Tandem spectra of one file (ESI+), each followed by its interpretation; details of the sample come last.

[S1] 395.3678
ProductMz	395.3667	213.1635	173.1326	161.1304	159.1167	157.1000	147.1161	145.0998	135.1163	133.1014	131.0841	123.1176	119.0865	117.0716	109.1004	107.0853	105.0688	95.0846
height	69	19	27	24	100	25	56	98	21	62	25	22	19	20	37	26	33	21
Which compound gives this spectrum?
Best ion formula, uncertain: C29H47+. Estimated probability 0.88. Eluted at 585 s.
Peaks:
95.0846 = C7H11+
105.0688 = C8H9+
107.0853 = C8H11+
109.1004 = C8H13+
133.1014 = C10H13+
135.1163 = C10H15+
147.1161 = C11H15+
157.1000 = C12H13+
159.1167 = C12H15+
173.1326 = C13H17+
213.1635 = C16H21+ (loss of C13H26)
395.3667 = C29H47+ (precursor)
Chance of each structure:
0.19 Ikshusterol, CCC(CCC(C)C1CCC2C3C(O)C=C4CC(O)CCC4(C)C3CCC12C)C(C)C as [M+H-2H2O]+
0.04 Stigmast-4-ene-3,6-diol, CCC(CCC(C)C1CCC2C3CC(O)C4=CC(O)CCC4(C)C3CCC12C)C(C)C as [M+H-2H2O]+
0.04 CCC(CCC(C)C1CCC2C3C=CC4=CC=CCC4(C)C3CCC12C)C(C)C as [M+H]+
0.73 none of these

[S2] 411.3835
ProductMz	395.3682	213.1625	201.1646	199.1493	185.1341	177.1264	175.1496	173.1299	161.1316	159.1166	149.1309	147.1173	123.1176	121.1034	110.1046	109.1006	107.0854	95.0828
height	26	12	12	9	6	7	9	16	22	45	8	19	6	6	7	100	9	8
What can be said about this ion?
Ion formula C26H51O3+; adduct and structure open. A better scan would help confirm this. Estimated probability 0.98. Eluted at 585 s.
Peaks:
107.0854 = C8H11+
109.1006 = C8H13+
147.1173 = C11H15+
159.1166 = C12H15+
161.1316 = C12H17+
177.1264 = C12H17O+

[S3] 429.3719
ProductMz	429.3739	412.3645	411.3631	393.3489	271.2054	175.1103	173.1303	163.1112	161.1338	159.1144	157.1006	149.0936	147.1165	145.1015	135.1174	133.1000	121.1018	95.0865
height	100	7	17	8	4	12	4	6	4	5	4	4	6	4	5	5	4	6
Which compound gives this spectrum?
C29H49O2+; most likely C29H48O2 as [M+H]+. No structure assigned. Eluted at 595 s.

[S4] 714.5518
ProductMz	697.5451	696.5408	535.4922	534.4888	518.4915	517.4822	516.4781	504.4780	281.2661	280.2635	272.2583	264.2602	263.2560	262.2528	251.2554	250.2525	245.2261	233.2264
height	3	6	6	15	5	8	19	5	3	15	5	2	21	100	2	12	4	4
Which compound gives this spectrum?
Tentatively the lipid HexCer 34:2;O3 (C40H75NO9, [M+H]+). Estimated probability 0.53. Eluted at 596 s.
Peaks:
233.2264 = C17H29+
245.2261 = C18H29+
250.2525 = C17H32N+
262.2528 = C18H32N+
272.2583 = C16H34NO2+
280.2635 = C18H34NO+
504.4780 = C33H62NO2+
516.4781 = C34H62NO2+ (loss of C6H14O7)
518.4915 = C34H64NO2+ (loss of C6H12O7)
534.4888 = C34H64NO3+ (loss of C6H12O6)
696.5408 = C40H74NO8+ (loss of H2O)

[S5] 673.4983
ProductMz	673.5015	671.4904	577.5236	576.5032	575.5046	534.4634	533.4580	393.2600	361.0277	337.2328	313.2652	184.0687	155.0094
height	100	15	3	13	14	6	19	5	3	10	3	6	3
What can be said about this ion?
Best ion formula, uncertain: C39H70NaO7+. Eluted at 601 s.
Peaks:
337.2328 = C18H34NaO4+
393.2600 = C21H38NaO5+
533.4580 = C34H61O4+ (loss of C5H9NaO3)
575.5046 = C37H67O4+ (loss of C2H3NaO3)
673.5015 = C39H70NaO7+ (precursor)

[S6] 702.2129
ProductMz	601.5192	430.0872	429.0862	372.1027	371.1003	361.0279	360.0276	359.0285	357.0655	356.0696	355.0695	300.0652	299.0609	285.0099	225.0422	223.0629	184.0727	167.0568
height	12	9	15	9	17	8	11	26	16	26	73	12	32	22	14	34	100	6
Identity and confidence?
Likely siloxane background ion. Estimated probability 0.95. Eluted at 602 s.

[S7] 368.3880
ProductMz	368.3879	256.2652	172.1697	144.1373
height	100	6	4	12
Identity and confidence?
[M+H]+ of C24H49NO; a weak lead is N-octylhexadecanamide, CCCCCCCCCCCCCCCC(=O)NCCCCCCCC or something close to it. Estimated probability 0.51. Eluted at 618 s.
Peaks:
144.1373 = C8H18NO+
172.1697 = C10H22NO+ (loss of C14H28)
368.3879 = C24H50NO+ (precursor)
Chance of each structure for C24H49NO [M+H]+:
0.28 N-hexadecyloctanamide, CCCCCCCCCCCCCCCCNC(=O)CCCCCCC
0.13 N-octylhexadecanamide, CCCCCCCCCCCCCCCC(=O)NCCCCCCCC
0.05 amylamine-C19:0, CCCCCCCCCCCCCCCCCCC(=O)NCCCCC
0.54 none of these

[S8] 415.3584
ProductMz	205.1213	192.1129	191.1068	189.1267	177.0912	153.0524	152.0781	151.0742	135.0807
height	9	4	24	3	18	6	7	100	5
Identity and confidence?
Best ion formula, uncertain: C28H47O2+. A better scan would help confirm this. Estimated probability 0.64. Eluted at 622 s.
Peaks:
135.0807 = C9H11O+
151.0742 = C9H11O2+
177.0912 = C11H13O2+
191.1068 = C12H15O2+
205.1213 = C13H17O2+
Chance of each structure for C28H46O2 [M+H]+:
0.08 CC(C)=CCCC(C)CCCC(C)CCCC1(C)CCc2cc(O)c(C)c(C)c2O1
0.04 CC(C)=CCCC(C)CCCC(C)CCCC1(C)CCc2c(C)c(O)cc(C)c2O1
0.88 none of these

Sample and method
Source given for the study: food metagenome
Instrument: maXis
Study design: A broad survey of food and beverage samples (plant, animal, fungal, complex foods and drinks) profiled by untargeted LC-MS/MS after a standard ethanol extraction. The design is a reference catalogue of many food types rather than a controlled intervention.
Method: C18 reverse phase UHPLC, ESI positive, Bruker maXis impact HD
Setting: solid material, frozen
Extract: ethanol-water (19:1)
Material: Chickpeas_dry_cooked_NS_as_to_fat_added_in_cooking
Food category: food_source_plant
Project: GFOP - Food - Beverage - Data set 1
